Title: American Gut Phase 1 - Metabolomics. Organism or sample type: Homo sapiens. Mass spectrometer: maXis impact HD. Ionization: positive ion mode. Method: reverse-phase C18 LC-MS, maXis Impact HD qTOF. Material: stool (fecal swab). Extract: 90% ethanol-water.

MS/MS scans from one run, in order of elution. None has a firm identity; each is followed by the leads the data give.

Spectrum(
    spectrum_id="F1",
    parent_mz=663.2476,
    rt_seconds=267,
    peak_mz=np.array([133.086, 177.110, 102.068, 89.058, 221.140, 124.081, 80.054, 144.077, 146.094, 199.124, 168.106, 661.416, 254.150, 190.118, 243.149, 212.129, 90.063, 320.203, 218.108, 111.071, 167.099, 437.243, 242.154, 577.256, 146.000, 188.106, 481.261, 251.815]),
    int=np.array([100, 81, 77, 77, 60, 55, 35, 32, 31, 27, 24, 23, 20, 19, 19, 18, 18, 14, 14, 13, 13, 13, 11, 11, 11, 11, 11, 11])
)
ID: Low-mass fragments fit 133.086 C6H13O3+. Often a marker: 133.086 (polyethylene glycol unit); isomers are possible.

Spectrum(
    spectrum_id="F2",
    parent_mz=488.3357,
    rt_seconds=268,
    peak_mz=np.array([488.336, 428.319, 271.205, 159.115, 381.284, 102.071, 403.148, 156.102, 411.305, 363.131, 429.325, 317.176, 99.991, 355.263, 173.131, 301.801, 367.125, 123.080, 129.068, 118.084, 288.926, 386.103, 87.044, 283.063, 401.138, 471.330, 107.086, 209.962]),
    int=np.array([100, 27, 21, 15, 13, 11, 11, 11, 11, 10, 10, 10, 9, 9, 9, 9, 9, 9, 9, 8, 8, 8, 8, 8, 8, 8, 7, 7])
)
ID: Ion formula probably C29H46NO5+.

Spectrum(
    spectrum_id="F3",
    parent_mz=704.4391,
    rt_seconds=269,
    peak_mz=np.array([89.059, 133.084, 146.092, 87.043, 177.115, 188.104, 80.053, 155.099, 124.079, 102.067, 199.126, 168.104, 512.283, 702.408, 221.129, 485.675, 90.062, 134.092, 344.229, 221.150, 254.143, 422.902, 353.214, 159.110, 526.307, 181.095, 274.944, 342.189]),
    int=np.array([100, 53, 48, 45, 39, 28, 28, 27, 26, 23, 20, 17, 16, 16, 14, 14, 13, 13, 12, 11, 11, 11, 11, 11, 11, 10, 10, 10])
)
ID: Low-mass fragments fit 89.059 C4H9O2+, 87.043 C4H7O2+. Often a marker: 89.059 (polyethylene glycol unit); isomers are possible.

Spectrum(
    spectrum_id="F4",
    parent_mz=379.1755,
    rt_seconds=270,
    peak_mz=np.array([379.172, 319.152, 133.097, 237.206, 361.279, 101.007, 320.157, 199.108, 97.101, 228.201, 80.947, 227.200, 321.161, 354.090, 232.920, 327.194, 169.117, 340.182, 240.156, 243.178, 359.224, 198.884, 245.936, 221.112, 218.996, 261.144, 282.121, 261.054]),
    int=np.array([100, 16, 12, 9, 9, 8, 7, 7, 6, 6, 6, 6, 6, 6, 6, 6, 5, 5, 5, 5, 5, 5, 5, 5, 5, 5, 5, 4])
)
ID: Ion formula probably C20H27O7+.

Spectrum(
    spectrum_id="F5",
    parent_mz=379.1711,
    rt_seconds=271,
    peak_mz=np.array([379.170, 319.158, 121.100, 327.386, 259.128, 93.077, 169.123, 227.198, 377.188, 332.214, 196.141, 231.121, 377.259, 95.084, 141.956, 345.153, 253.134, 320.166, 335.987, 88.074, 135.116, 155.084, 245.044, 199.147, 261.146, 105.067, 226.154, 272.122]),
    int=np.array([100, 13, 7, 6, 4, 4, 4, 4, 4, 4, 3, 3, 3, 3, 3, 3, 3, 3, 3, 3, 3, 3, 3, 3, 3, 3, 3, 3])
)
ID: Ion formula probably C18H28NaO7+. A better scan would help confirm this.

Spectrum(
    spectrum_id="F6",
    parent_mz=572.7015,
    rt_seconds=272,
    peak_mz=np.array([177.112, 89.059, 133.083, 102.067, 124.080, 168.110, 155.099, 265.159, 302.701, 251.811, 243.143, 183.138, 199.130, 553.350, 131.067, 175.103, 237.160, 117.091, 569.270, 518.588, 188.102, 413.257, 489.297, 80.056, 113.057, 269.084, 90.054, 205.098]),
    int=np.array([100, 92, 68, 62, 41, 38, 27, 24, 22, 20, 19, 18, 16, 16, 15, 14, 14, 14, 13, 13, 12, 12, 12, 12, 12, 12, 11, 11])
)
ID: Low-mass fragments fit 117.091 C6H13O2+, 89.059 C4H9O2+. Often a marker: 89.059 (polyethylene glycol unit); isomers are possible.

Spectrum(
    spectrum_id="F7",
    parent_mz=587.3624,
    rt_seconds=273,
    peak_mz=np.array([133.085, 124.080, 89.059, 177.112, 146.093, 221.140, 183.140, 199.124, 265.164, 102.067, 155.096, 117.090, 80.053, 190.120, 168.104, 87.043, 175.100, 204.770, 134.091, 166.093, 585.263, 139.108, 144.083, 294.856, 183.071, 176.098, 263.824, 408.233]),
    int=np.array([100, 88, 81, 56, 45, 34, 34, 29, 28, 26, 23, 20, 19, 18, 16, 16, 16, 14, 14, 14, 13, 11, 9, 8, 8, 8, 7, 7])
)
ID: Low-mass fragments fit 89.059 C4H9O2+, 87.043 C4H7O2+. Often a marker: 89.059 (polyethylene glycol unit); isomers are possible.

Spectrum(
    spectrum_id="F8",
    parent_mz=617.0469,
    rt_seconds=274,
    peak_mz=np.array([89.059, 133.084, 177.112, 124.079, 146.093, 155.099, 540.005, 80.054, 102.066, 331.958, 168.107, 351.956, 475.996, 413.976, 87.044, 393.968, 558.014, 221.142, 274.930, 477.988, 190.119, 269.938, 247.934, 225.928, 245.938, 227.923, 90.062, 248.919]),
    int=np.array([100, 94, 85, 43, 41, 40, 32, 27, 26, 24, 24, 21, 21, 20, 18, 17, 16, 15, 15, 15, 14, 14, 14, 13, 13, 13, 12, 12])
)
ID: Likely inorganic or metal-containing ion. A better scan would help confirm this. Confidence 0.78.

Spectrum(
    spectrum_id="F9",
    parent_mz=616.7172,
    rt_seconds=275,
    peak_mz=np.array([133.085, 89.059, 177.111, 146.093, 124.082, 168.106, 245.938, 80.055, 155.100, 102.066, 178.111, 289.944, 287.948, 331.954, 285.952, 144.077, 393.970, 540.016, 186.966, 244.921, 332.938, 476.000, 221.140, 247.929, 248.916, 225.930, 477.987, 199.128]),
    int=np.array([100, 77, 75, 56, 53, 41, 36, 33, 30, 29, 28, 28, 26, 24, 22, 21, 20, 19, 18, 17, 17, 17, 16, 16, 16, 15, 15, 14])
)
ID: Likely inorganic or metal-containing ion. A better scan would help confirm this. Confidence 0.78.

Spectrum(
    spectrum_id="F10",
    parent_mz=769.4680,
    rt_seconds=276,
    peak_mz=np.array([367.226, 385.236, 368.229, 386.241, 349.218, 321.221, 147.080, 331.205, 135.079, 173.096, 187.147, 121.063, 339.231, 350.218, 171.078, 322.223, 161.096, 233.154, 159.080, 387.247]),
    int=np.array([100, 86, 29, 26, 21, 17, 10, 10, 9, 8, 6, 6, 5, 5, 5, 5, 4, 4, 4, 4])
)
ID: Ion formula probably C48H65O8+. Confidence 0.82.
Peak assignments: m/z 147.080 C10H11O+ | m/z 159.080 C11H11O+ | m/z 161.096 C11H13O+ | m/z 173.096 C12H13O+ | m/z 187.147 C14H19+ | m/z 233.154 C15H21O2+ | m/z 321.221 C23H29O+ | m/z 331.205 C24H27O+ | m/z 339.231 C23H31O2+ | m/z 349.218 C24H29O2+ | m/z 367.226 C24H31O3+ | m/z 385.236 C24H33O4+

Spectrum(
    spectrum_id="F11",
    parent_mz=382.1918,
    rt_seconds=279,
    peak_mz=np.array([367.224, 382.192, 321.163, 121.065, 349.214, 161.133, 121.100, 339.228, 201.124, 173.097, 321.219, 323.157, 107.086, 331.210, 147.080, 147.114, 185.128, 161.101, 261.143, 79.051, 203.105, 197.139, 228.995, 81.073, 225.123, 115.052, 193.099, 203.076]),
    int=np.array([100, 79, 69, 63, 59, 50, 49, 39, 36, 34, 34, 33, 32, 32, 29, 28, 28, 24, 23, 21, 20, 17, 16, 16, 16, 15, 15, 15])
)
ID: Ion formula probably C22H25FN3O2+. A better scan would help confirm this.

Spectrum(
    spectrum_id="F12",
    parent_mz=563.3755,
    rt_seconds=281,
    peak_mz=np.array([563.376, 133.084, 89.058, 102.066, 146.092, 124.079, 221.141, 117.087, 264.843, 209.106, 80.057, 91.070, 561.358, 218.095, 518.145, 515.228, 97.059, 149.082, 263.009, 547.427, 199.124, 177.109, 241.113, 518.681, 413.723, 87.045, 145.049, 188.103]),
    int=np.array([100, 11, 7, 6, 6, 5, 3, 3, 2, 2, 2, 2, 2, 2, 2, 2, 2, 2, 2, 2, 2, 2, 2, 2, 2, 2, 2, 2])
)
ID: Ion formula C27H56NaO10+; adduct and structure open. Another ion of the same compound would help confirm this.

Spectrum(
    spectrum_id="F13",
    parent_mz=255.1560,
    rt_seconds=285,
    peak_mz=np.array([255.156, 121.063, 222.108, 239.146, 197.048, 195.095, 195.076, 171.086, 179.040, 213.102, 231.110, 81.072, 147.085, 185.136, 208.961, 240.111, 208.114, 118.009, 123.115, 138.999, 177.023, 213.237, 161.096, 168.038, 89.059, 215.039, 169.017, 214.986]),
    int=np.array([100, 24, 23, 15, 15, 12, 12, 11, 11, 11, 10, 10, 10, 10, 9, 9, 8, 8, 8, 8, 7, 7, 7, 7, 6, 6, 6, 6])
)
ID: Ion formula probably C12H24NaO4+. A better scan would help confirm this.

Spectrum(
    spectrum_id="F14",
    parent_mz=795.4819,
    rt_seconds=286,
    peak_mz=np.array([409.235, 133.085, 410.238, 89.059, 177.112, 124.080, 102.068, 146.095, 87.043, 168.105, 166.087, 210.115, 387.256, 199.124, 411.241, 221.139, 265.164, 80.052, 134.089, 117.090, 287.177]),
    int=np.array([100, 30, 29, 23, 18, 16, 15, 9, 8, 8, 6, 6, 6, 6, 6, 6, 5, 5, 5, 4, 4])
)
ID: Ion C48H68NaO8+, likely [2M+Na]+ of C24H34O4; structure open. Another ion of the same compound would help confirm this. Confidence 0.72.
Peak assignments: m/z 87.043 C4H7O2+ | m/z 265.164 C12H25O6+

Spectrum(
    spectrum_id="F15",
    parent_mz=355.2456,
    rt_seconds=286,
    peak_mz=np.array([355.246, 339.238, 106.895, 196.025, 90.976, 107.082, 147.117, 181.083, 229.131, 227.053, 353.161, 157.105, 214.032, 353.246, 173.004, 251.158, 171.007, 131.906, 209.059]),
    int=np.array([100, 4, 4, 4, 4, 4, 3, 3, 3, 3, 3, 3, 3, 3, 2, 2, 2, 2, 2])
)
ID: Ion formula C18H36NaO5+; adduct and structure open. Another ion of the same compound would help confirm this.

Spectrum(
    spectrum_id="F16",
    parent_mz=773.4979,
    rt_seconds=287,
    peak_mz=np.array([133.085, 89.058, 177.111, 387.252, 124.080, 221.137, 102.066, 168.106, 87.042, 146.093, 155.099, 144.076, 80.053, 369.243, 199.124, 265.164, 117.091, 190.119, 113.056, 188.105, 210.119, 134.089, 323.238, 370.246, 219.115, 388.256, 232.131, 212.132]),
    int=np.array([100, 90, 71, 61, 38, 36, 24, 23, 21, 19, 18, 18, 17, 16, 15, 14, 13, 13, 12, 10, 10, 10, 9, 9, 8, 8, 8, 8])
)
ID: Ion C48H69O8+, likely [2M+H]+ of C24H34O4; structure open. Another ion of the same compound would help confirm this. Confidence 0.80.
Peak assignments: m/z 117.091 C6H13O2+ | m/z 265.164 C12H25O6+ | m/z 369.243 C24H33O3+ | m/z 387.252 C24H35O4+

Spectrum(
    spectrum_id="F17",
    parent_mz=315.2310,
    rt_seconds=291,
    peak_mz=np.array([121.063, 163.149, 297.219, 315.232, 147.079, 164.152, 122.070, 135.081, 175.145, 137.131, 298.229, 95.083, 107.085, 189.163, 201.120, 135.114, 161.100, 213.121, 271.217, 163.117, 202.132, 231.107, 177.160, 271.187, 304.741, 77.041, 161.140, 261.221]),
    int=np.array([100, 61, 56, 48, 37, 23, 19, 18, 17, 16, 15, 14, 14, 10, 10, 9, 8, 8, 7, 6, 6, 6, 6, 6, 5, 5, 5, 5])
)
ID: Ion formula C21H31O2+; adduct and structure open. A better scan would help confirm this. Confidence 0.94.
Structure candidates for C21H30O2 [M+H]+, most likely first: 0.10 CCC1(O)CCC2C3CCC4=CC(=O)C=CC4(C)C3CCC21C | 0.03 CCC1CC2C3CCc4cc(OC)ccc4C3CCC2(C)C1O | 0.03 CC12C=CC(=O)C=C1CCC1C2CCC2(C)C(CCO)CCC12 (in silico) | 0.84 something else
Peak assignments: m/z 107.085 C8H11+ | m/z 135.081 C9H11O+ | m/z 147.079 C10H11O+ | m/z 163.149 C12H19+ | m/z 189.163 C14H21+ | m/z 261.221 C18H29O+ (loss of C3H2O) | m/z 297.219 C21H29O+ (loss of H2O) | m/z 298.229 C21H30O+• | m/z 315.232 precursor

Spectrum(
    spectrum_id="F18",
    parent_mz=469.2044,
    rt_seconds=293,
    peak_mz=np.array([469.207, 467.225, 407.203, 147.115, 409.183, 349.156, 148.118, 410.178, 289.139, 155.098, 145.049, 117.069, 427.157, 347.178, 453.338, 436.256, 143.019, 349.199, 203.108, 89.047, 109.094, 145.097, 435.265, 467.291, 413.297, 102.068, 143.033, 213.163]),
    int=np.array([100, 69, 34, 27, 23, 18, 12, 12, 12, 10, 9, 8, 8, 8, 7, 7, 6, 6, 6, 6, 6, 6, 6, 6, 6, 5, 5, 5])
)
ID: Ion formula probably C21H34NaO10+.

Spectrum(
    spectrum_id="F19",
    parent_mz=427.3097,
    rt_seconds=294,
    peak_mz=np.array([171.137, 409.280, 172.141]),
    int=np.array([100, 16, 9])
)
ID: Ranked ion formulas (unconfirmed): C22H43N4O2S+, score 0.21.
